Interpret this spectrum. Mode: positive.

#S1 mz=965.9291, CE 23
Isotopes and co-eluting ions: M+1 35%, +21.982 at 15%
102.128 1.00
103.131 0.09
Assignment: Best ion formula, uncertain: C61H122NO6+. Class: Glycerolipids. The selected precursor is its M+1 isotope peak. RT 12.9 min.

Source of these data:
Organism: Homo sapiens
Instrument: Thermo Orbitrap Exploris 240
This injection: treatment: mock infection; material: cultured fibroblast cells; time: 24 hours post infection; strain: HFF-hTERT fibroblasts; infection status: Uninfected; chromatography: Reversed phase; Phenomenex Kinetex C18 (100 x 2.1mm,2.6um)
Data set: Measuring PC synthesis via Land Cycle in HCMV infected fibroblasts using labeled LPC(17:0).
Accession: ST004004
